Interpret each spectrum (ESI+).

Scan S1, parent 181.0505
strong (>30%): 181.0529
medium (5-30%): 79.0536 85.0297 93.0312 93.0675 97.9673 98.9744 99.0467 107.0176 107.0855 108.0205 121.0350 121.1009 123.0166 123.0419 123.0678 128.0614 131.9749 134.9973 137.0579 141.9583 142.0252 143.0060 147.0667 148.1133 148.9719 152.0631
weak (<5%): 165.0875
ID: Unknown. RT = 172 s

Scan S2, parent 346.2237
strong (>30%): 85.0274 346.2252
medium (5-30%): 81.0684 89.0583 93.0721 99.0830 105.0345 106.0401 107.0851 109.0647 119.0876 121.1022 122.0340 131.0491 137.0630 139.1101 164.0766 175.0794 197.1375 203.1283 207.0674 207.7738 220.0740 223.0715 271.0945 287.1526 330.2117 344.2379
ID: Best ion formula, uncertain: C17H32NO6+. A better scan would help confirm this. RT = 173 s

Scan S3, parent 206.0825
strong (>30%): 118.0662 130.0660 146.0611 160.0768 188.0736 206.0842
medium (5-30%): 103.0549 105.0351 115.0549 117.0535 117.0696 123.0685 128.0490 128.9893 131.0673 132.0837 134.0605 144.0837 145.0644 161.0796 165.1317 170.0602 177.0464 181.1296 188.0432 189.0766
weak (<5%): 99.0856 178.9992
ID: Neutral losses: 2 H2O to 170.0602, CH2O2 to 160.0768, C2H4O2 to 146.0611. Small ions: 130.0660 C9H8N+, 128.0490 C9H6N+, 118.0662 C8H8N+, 117.0696 C9H9+, 115.0549 C9H7+, 103.0549 C8H7+. Possible markers: 130.0660 (indole methylene). RT = 174 s

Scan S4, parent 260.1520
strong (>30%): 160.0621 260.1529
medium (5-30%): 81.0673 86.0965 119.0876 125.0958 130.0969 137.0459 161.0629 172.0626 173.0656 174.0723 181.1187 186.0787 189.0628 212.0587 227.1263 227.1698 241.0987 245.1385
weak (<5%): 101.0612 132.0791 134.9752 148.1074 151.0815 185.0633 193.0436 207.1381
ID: Likely 1,N6-Hydroxy-epoxyoctenal-adenine, CCCCCC(O)c1cnc2c3[nH]cnc3ncn12 or a close isomer (C13H17N5O, [M+H]+). Confidence 0.74. RT = 175 s.
Assigned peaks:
  86.0965 = C5H12N+
  125.0958 = C8H13O+
  130.0969 = C5H12N3O+
  137.0459 = C5H5N4O+
  160.0621 = C7H6N5+
  172.0626 = C8H6N5+ loss of C5H12O
  186.0787 = C9H8N5+ loss of C4H10O
  260.1529 = precursor
Structure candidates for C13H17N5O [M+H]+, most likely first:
  1,N6-Hydroxy-epoxyoctenal-adenine, CCCCCC(O)c1cnc2c3[nH]cnc3ncn12: 0.45
  other: 0.55

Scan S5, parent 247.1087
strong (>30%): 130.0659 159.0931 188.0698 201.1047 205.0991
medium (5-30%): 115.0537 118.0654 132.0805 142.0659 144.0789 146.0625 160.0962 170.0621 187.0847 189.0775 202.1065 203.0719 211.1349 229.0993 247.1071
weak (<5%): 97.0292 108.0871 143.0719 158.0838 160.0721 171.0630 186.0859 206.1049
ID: The ion is C13H15N2O3+. This ion alone may not settle the call. RT = 175 s

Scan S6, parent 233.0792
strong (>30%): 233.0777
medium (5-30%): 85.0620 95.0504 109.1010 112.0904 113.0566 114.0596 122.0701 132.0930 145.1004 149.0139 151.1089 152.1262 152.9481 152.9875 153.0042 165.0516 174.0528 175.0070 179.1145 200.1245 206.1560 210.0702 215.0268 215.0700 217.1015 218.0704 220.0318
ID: Best ion formula, uncertain: C11H14NaO4+. RT = 175 s

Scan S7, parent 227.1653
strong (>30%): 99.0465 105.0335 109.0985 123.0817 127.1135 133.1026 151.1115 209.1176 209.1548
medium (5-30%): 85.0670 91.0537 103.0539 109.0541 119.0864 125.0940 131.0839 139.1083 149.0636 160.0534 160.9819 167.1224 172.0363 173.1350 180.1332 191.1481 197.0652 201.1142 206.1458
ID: The ion is C13H23O3+. RT = 176 s

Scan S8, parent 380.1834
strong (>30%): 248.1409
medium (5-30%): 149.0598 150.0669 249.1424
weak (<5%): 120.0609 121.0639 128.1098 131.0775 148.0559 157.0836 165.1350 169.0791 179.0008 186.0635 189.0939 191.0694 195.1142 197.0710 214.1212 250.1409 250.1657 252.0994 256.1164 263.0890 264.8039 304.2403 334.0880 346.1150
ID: Likely CCCCCC(=O)Cc1cnc2ccn(C3OC(CO)C(O)C3O)c(=O)n12 (C18H25N3O6, [M+H]+). Confidence 0.75. RT = 177 s.
Assigned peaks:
  149.0598 = C9H9O2+
  150.0669 = C7H8N3O+
  248.1409 = C13H18N3O2+
Structure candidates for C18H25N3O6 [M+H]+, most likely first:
  CCCCCC(=O)Cc1cnc2ccn(C3OC(CO)C(O)C3O)c(=O)n12: 0.75
  other: 0.25

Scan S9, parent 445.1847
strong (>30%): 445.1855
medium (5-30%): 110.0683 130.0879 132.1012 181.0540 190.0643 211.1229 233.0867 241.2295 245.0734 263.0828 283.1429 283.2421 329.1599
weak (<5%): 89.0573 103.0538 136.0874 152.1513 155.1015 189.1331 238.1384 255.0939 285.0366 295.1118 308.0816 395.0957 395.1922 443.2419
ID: Best ion formula, uncertain: C22H30NaO8+. This ion alone may not settle the call. RT = 178 s

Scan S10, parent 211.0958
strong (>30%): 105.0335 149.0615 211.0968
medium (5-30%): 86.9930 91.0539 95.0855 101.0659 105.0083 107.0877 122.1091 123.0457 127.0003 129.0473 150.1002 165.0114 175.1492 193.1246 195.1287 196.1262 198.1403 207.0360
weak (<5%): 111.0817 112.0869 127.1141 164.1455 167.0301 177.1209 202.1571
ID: Small ions: 95.0855 C7H11+, 91.0539 C7H7+. RT = 179 s

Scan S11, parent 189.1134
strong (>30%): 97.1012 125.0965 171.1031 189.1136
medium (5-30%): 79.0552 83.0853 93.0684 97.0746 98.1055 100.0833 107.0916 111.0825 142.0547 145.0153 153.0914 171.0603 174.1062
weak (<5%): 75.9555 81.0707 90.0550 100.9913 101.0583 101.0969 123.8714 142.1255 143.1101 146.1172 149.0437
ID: Tentatively Azelaic acid, O=C(O)CCCCCCCC(=O)O (C9H16O4, [M+H]+). A better scan would help confirm this. Confidence 0.64. RT = 179 s.
Assigned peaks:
  79.0552 = C6H7+
  81.0707 = C6H9+
  83.0853 = C6H11+
  97.1012 = C7H13+ loss of C2H4O4
  101.0969 = C6H13O+ loss of C3H4O3
  125.0965 = C8H13O+ loss of CH2O2 + H2O
  153.0914 = C9H13O2+ loss of 2 H2O
  189.1136 = precursor
Structure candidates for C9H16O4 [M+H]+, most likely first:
  Azelaic acid, O=C(O)CCCCCCCC(=O)O: 0.64
  other: 0.36

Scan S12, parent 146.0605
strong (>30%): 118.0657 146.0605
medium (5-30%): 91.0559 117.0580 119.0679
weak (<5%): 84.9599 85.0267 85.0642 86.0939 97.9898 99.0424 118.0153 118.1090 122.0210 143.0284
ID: Best ion formula, uncertain: C9H8NO+. A better scan would help confirm this. Confidence 0.75. RT = 179 s.
Assigned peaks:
  117.0580 = C8H7N+•
  118.0657 = C8H8N+ loss of CO
  146.0605 = precursor

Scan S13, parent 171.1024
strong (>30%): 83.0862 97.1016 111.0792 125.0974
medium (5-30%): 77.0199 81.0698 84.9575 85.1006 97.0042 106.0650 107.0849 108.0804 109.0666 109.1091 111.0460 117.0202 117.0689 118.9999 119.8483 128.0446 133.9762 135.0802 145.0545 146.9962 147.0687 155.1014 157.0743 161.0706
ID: The ion is C9H15O3+. RT = 179 s

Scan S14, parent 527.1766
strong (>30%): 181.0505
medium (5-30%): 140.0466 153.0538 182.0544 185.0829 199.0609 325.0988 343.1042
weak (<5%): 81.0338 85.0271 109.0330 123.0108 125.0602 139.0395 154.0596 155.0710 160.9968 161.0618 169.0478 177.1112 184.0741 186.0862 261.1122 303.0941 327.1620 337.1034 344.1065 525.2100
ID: Tentatively COc1cc(C(=O)OCC2OC(Oc3cc(OC)c(OC)c(OC)c3)C(O)C(O)C2O)cc(OC)c1O or a related isomer (C24H30O13, [M+H]+). Class: Tannins. Confidence 0.53. RT = 180 s.
Assigned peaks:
  181.0505 = C9H9O4+
  199.0609 = C9H11O5+
  343.1042 = C15H19O9+
Structure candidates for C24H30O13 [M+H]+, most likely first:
  COc1cc(C(=O)OCC2OC(Oc3cc(OC)c(OC)c(OC)c3)C(O)C(O)C2O)cc(OC)c1O: 0.12
  COc1cc(OC)c(OC2OC(COC(=O)c3cc(OC)c(O)c(OC)c3)C(O)C(O)C2O)c(OC)c1 (in silico): 0.04
  other: 0.84

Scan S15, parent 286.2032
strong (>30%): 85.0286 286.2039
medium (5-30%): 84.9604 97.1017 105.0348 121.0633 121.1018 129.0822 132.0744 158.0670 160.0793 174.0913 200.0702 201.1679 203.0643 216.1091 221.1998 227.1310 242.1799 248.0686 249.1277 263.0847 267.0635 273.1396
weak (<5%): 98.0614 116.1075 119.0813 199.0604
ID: Small ions: 121.1018 C9H13+, 116.1075 C6H14NO+, 97.1017 C7H13+, 85.0286 C4H5O2+. RT = 180 s

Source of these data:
Organism or sample type: Homo sapiens
Instrument: maXis
Material: stool
Extract: ethanol extraction
Clinical group: rotavirus vaccine non-responder
Recent antibiotic use: <1 month
Project: CMI - UVA Fecal Metabolomics 10.11.2018
